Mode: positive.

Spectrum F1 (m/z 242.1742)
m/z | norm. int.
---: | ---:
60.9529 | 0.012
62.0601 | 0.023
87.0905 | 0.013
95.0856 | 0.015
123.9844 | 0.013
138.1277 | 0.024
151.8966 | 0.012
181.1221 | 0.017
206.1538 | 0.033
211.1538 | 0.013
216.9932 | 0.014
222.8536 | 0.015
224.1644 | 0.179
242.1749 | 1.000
Mass differences fit H2O to 224.1644, 2 H2O to 206.1538. Ion C13H24NO3+, likely [M+H]+ of C13H23NO3; structure open. It comes off at 16.5 min.
Chance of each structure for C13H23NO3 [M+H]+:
Dioscoretine, CC(CC(=O)O)CC1(O)CC2CCC1CN2C 0.16
2-(4-hydroxy-1-azabicyclo[3.2.1]octan-4-yl)hexanoic acid, CCCCC(C(=O)O)C1(O)CCN2CCC1C2 0.08
CC(CC(=O)O)CC1(O)CC2CCC1N(C)C2 0.06
CC1CN(C2CCCCCC2O)CC1C(=O)O 0.03
other 0.67

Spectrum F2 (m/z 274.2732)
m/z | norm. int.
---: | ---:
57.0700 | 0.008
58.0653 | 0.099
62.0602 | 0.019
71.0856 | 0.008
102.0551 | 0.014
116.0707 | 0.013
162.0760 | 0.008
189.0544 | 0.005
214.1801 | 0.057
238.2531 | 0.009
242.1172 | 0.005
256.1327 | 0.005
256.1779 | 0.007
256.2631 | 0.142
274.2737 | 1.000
Mass differences fit H2O to 256.2631. Ion C16H36NO2+, likely [M+H]+ of C16H35NO2; structure open. It comes off at 16.4 min.
Chance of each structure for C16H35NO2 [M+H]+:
2-hydroxy-N,N-dimethyltetradecan-1-amine oxide, CCCCCCCCCCCCC(O)C[N+](C)(C)[O-] 0.23
other 0.77

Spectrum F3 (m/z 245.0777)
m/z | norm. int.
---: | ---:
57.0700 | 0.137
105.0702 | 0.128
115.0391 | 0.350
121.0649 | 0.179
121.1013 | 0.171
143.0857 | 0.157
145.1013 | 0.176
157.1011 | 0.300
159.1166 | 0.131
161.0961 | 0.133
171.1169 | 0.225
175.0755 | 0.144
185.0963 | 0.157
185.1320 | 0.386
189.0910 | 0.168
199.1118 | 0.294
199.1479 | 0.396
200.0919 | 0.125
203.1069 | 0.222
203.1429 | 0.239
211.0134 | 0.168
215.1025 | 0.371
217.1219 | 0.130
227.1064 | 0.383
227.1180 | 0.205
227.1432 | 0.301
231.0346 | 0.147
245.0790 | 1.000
Composition C12H14NaO4+; not identified further. Another ion of the same compound would help confirm this. It comes off at 16.6 min.

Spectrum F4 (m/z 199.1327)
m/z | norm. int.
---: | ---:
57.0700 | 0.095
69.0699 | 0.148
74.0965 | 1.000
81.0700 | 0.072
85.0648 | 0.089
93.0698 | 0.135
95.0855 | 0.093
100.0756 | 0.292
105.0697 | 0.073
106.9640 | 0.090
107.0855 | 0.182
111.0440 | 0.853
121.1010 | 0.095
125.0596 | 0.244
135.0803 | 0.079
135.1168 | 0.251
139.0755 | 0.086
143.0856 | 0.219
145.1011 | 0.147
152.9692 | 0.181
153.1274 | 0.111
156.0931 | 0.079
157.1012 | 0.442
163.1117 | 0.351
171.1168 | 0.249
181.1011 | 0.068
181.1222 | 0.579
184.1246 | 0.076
Mass differences fit H2O to 181.1222, 2 H2O to 163.1117, 3 H2O to 145.1011, CH2O2 + H2O to 135.1168. Ion C11H19O3+, likely [M+H]+ of C11H18O3; structure open. It comes off at 16.8 min.

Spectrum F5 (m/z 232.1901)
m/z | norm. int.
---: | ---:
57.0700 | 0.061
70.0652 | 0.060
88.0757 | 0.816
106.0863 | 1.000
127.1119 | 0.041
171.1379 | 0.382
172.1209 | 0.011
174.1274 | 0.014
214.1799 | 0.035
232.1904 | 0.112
Likely N,N-bis(2-hydroxyethyl)octanamide, CCCCCCCC(=O)N(CCO)CCO (C12H25NO3, [M+H]+). It comes off at 16.3 min.
Chance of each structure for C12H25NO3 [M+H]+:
N,N-bis(2-hydroxyethyl)octanamide, CCCCCCCC(=O)N(CCO)CCO 0.78
other 0.22

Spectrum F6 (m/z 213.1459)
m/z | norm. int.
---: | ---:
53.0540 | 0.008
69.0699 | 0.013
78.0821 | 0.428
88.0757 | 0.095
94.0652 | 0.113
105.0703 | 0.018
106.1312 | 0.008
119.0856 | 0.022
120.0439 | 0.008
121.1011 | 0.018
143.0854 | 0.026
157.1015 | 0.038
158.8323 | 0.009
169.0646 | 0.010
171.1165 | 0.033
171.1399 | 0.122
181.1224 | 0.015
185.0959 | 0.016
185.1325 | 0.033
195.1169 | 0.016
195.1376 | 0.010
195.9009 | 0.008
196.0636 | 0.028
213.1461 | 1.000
Best ion formula, uncertain: C10H22NaO3+. Another ion of the same compound would help confirm this. It comes off at 16.5 min.

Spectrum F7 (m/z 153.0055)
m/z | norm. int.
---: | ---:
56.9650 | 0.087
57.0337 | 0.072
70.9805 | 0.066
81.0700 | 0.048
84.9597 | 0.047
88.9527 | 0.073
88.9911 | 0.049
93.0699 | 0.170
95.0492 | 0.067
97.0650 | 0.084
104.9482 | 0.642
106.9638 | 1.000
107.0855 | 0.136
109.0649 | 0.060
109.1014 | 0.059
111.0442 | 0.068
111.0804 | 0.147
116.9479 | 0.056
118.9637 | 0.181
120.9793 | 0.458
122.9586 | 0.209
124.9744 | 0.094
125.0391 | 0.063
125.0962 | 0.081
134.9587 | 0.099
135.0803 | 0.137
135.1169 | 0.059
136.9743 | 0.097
Reads as inorganic or metal-containing ion. A better scan would help confirm this. It comes off at 16.5 min.

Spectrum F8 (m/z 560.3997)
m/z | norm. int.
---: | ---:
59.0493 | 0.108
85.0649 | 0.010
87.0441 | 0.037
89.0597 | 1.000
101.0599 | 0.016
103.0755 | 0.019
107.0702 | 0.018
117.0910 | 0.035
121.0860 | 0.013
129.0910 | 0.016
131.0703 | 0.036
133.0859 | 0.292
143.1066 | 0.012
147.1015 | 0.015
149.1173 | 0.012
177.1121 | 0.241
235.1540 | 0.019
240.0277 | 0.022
Ion C26H58NO11+, likely [M+NH4]+ of C26H54O11; structure open. Class: Organooxygen compounds. It comes off at 16.6 min.
Chance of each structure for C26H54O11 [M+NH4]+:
CC(CO)OCC(C)OCC(C)OCC(C)OCC(C)OCC(C)OCCOCCOCCOCCO (in silico) 0.12
CC(O)COC(C)COC(C)COC(C)COC(C)COC(C)COCCOCCOCCOCCO (in silico) 0.04
other 0.84

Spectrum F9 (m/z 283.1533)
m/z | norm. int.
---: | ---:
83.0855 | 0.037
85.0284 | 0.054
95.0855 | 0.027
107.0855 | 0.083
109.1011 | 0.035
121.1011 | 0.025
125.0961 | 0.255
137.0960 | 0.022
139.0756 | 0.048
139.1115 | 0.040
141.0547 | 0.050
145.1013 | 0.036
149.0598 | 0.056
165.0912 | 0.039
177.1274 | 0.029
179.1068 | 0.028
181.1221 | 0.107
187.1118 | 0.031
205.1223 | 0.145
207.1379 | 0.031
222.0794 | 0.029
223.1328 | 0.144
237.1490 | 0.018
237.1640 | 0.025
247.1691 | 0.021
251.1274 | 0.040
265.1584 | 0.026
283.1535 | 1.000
Mass differences fit CH4O to 251.1274, C2H4O2 to 223.1328. Ion C15H23O5+, likely [M+H]+ of C15H22O5; structure open. It comes off at 16.2 min.

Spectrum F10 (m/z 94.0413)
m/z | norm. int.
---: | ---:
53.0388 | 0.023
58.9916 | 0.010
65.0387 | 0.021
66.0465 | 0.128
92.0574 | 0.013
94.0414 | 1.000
Mass differences fit CO to 66.0465. Fragments with one fitting formula: 65.0387 C5H5+, 53.0388 C4H5+. No formula scored well. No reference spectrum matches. It comes off at 16.2 min.

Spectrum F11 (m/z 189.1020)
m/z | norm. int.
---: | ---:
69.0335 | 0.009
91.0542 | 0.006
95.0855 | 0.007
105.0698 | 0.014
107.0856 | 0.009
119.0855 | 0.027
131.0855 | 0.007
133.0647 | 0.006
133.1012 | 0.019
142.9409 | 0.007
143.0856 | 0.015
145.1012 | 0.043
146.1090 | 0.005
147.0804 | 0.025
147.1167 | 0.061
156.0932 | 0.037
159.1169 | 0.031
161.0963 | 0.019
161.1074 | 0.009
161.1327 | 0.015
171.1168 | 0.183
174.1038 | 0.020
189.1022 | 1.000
Best ion formula, uncertain: C11H13N2O+. A better scan would help confirm this. It comes off at 15.9 min.

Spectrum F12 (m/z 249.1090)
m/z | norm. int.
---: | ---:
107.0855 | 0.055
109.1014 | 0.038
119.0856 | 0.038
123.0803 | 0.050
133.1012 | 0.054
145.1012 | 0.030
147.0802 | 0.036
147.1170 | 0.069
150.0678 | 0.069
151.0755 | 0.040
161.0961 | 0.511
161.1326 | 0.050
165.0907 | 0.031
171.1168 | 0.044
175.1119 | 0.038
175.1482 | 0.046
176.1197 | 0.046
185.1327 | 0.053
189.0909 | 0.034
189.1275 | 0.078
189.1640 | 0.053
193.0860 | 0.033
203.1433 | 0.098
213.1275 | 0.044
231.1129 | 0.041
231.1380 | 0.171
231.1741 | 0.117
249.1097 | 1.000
Best ion formula, uncertain: C12H18NaO4+. It comes off at 16.1 min.

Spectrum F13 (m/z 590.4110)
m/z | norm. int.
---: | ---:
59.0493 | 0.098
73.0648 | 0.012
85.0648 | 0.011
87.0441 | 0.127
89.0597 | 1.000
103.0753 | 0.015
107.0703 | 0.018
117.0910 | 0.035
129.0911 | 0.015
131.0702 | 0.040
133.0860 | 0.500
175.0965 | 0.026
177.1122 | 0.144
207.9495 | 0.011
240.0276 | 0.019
Ion C27H60NO12+, likely [M+NH4]+ of C27H56O12; structure open. Class: Organooxygen compounds. It comes off at 16.0 min.
Chance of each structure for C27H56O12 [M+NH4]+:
CC(CO)OCC(C)OCC(C)OCC(C)OCC(C)OCCOCCOCCOCCOCCOCCO (in silico) 0.13
CCC(C)COCCOCCOCCOCCOCCOCCOCCOCCOCCOCCOCCO 0.07
CCCCCOCCOCCOCCOCCOCCOCCOCCOCCOCCOCCOCCO 0.03
other 0.77

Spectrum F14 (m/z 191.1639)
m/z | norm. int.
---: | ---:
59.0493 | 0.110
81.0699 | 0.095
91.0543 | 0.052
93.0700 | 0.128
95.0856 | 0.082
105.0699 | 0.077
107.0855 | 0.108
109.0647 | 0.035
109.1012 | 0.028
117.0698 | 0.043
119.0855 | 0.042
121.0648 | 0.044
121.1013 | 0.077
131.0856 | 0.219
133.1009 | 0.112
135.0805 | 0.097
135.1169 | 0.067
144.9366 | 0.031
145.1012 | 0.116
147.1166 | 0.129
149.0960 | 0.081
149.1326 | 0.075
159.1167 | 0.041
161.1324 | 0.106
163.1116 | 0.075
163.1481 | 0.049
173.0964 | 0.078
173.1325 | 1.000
Best ion formula, uncertain: C10H23O3+. A better scan would help confirm this. It comes off at 16.5 min.

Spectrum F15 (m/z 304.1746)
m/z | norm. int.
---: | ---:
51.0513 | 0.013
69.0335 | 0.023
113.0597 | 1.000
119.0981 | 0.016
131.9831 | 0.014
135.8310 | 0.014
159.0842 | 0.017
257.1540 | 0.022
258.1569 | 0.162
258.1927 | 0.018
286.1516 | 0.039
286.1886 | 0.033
Ion C14H26NO6+, likely [M+NH4]+ of C14H22O6; structure open. It comes off at 16.6 min.
Chance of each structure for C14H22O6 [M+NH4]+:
C=C(C)C(=O)OCCOCCOCCOC(=O)C(=C)C 0.48
other 0.52

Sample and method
MS platform: Q Exactive HF
Method: LC-HRMS Q Exactive HF, positive mode
Extract: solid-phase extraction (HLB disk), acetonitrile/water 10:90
Setting: river, Luxembourg monitoring
Material: river surface water
Dataset: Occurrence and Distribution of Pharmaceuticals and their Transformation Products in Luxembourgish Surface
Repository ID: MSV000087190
